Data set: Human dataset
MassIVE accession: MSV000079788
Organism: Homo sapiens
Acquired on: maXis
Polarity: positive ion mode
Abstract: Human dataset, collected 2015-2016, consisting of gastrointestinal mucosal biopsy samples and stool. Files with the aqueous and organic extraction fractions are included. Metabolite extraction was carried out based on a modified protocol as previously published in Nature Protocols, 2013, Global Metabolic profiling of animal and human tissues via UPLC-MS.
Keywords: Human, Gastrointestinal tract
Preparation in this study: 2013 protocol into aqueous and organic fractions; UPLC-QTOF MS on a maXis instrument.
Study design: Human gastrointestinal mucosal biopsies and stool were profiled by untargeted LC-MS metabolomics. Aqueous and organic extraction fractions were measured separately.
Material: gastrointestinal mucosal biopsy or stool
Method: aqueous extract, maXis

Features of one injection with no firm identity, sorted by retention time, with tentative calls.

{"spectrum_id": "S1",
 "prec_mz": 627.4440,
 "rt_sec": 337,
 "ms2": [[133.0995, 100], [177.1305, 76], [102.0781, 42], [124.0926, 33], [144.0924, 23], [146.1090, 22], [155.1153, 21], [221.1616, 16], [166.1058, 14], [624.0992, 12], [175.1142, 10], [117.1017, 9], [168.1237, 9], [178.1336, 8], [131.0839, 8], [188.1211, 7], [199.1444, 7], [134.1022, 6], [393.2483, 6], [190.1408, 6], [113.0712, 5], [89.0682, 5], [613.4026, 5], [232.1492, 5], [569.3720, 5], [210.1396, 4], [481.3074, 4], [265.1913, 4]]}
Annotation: Fragments with one fitting formula: 117.1017 C5H13N2O+, 113.0712 C5H9N2O+. Formula: undetermined. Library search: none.

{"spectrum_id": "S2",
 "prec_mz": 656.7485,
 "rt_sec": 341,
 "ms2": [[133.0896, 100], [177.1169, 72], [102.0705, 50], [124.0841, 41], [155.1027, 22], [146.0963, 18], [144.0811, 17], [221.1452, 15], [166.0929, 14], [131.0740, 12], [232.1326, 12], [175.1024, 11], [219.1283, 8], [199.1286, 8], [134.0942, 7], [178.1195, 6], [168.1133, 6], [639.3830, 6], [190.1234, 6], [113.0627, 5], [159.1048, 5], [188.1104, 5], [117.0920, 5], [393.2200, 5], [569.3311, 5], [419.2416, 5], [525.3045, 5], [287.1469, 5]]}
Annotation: Fragments with one fitting formula: 146.0963 C10H12N+, 144.0811 C10H10N+, 117.0920 C6H13O2+. Formula: undetermined. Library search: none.

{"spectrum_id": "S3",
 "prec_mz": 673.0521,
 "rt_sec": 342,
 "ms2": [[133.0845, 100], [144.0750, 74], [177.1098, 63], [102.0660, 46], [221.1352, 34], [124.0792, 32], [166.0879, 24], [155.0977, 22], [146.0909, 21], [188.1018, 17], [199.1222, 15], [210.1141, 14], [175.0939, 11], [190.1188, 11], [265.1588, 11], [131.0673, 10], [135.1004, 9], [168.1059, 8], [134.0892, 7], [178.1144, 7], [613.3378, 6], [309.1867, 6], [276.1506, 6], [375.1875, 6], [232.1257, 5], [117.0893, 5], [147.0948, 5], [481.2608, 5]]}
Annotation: Fragments with one fitting formula: 146.0909 C5H12N3O2+, 144.0750 C5H10N3O2+, 135.1004 C6H15O3+. Formula: undetermined. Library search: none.

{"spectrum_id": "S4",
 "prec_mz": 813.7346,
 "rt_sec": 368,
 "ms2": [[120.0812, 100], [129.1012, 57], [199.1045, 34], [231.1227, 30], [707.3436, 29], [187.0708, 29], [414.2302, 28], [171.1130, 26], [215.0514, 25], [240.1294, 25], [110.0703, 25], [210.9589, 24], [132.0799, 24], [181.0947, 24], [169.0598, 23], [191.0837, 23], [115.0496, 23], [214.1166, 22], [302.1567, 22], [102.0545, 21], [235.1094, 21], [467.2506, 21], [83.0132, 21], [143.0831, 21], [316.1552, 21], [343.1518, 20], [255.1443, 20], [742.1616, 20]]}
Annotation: Fragments with one fitting formula: 120.0812 C8H10N+, 102.0545 C4H8NO2+, 83.0132 C4H3O2+. Often a marker: 120.0812 (phenylalanine immonium); isomers are possible. Formula: undetermined. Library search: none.

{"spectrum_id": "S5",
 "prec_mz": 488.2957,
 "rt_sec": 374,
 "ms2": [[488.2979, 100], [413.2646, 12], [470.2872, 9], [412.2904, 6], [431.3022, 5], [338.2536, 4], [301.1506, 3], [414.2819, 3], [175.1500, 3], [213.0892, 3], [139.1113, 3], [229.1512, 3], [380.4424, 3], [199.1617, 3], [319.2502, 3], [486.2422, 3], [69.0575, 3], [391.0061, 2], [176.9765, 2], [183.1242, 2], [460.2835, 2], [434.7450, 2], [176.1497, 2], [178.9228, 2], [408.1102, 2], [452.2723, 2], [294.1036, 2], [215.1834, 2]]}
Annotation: [M+Na]+ of C26H43NO6; a weak lead is glycocholic acid, CC(CCC(=O)NCC(=O)O)C1CCC2C3C(O)CC4CC(O)CCC4(C)C3CC(O)C12C or something close to it.
Peak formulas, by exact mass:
- 139.1113 = C9H15O+
- 338.2536 = C16H36NO6+
- 413.2646 = C24H38NaO4+ (C2H5NO2 lost)
- 470.2872 = C26H41NNaO5+ (H2O lost)
- 488.2979 = C26H43NNaO6+ precursor

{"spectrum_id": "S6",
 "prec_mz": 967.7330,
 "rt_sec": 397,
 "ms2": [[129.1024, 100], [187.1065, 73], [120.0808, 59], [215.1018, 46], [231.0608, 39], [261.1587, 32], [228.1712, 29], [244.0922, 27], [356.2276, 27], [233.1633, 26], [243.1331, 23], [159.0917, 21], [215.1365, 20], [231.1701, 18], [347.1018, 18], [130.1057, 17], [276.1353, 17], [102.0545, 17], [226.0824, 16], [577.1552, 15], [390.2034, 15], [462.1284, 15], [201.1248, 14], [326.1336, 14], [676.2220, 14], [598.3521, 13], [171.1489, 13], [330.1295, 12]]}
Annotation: Fragments with one fitting formula: 120.0808 C8H10N+, 102.0545 C4H8NO2+. Often a marker: 120.0808 (phenylalanine immonium); isomers are possible. Formula: undetermined. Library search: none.

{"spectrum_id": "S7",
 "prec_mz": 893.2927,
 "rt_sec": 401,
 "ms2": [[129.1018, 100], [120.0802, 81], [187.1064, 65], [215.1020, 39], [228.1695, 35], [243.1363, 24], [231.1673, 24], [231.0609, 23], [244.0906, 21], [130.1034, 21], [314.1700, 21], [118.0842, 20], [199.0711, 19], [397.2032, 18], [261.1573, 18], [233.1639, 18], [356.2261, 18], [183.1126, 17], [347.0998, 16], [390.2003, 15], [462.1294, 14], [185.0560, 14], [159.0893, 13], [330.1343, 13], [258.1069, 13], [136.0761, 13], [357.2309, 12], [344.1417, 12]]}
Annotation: Fragments with one fitting formula: 136.0761 C8H10NO+, 120.0802 C8H10N+. Often a marker: 120.0802 (phenylalanine immonium); isomers are possible. Formula: undetermined. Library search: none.

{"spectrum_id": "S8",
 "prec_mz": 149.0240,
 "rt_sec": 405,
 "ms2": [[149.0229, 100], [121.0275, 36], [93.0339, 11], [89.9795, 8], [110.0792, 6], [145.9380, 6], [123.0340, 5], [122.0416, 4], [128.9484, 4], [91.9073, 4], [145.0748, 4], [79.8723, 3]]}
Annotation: The ion is C8H5O3+. This scan alone may not settle the call.
Peak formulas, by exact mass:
- 93.0339 = C6H5O+ (C2O2 lost)
- 121.0275 = C7H5O2+ (CO lost)
- 149.0229 = C8H5O3+ precursor

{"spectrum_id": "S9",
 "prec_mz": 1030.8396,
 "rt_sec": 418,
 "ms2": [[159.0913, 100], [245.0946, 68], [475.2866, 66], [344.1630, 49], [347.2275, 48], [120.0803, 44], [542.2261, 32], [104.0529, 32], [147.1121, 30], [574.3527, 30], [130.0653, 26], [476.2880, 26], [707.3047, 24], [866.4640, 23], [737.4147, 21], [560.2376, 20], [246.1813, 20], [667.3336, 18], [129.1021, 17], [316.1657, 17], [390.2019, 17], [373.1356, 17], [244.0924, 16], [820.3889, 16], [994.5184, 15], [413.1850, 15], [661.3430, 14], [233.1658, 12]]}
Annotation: Fragments with one fitting formula: 130.0653 C9H8N+, 120.0803 C8H10N+. Often a marker: 130.0653 (indole methylene), 120.0803 (phenylalanine immonium); isomers are possible. Formula: undetermined. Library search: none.

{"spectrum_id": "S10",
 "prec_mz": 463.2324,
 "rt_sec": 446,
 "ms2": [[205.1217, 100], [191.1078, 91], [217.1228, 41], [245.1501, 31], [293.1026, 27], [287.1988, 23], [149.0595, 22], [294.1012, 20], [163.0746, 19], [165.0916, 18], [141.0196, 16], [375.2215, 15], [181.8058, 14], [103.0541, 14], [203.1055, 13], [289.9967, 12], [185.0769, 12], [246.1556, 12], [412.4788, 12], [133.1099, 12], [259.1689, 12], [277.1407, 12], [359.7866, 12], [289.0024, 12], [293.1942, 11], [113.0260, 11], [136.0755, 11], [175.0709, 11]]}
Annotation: Tentative composition C25H35O8+. This scan alone may not settle the call.

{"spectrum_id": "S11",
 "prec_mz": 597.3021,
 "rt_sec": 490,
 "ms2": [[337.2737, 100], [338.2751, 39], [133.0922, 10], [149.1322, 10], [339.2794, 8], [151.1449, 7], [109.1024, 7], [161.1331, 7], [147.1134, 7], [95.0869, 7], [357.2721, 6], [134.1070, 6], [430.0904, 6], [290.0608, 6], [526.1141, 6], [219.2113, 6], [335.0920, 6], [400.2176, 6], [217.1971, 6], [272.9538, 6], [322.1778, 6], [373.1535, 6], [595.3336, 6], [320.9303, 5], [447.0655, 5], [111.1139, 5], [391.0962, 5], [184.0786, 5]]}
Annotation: Probably LPI 18:2, C27H49O12P, as [M+H]+.
Peak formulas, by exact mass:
- 149.1322 = C11H17+
- 161.1331 = C12H17+
- 219.2113 = C16H27+
- 337.2737 = C21H37O3+
- 391.0962 = C12H24O12P+

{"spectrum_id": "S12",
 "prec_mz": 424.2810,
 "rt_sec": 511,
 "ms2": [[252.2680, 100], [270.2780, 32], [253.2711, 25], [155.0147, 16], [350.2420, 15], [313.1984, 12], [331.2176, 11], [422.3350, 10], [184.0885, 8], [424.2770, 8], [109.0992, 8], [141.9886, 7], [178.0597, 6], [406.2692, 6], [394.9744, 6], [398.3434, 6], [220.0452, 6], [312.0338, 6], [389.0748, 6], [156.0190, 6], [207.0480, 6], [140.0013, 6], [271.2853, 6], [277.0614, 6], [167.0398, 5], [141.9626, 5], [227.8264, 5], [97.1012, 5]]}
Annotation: A weak lead: LPE O-15:1, C20H42NO6P, [M+H]+.
Peak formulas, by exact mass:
- 97.1012 = C7H13+
- 141.9886 = CH5NO5P+
- 252.2680 = C17H34N+
- 270.2780 = C17H36NO+
- 350.2420 = C17H37NO4P+ (C3H6O2 lost)
- 406.2692 = C20H41NO5P+ (H2O lost)
- 424.2770 = C20H43NO6P+ precursor

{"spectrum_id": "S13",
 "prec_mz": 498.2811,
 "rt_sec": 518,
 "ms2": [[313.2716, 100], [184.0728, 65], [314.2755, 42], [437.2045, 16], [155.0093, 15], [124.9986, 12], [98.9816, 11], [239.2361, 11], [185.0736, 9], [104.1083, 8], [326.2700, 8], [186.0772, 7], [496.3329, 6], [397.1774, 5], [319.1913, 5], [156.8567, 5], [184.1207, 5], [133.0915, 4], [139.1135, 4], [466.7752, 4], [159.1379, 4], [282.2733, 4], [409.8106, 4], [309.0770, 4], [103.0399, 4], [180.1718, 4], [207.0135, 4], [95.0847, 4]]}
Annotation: Probably LPS 16:0, C22H44NO9P, as [M+H]+.
Peak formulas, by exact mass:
- 124.9986 = C2H6O4P+
- 155.0093 = C3H8O5P+
- 159.1379 = C9H19O2+
- 184.0728 = C5H15NO4P+
- 239.2361 = C16H31O+
- 313.2716 = C19H37O3+
- 319.1913 = C19H27O4+
- 326.2700 = C19H36NO3+

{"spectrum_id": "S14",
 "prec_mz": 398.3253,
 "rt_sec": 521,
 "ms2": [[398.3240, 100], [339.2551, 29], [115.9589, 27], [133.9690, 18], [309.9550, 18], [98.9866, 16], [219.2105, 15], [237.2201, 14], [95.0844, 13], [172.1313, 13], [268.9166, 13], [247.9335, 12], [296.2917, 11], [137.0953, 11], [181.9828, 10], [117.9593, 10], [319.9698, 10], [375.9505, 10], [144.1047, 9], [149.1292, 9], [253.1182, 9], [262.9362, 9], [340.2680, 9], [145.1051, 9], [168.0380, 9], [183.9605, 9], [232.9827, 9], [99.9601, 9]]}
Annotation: Tentative composition C23H44NO4+.

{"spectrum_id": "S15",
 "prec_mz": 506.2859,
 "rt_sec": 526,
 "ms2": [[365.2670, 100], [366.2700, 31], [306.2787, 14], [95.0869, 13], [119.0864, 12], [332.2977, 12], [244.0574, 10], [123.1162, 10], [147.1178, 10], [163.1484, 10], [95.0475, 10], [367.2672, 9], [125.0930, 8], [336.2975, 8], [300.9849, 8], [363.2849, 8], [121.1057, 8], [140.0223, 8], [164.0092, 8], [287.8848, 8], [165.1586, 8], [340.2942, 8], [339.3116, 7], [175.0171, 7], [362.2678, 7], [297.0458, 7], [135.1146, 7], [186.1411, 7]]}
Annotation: Tentative composition C24H45NO8P+.
Peak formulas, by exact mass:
- 95.0475 = C6H7O+
- 119.0864 = C9H11+
- 123.1162 = C9H15+
- 163.1484 = C12H19+
- 164.0092 = C4H7NO4P+
- 244.0574 = C6H15NO7P+
- 306.2787 = C20H36NO+
- 362.2678 = C22H36NO3+
- 365.2670 = C22H37O4+
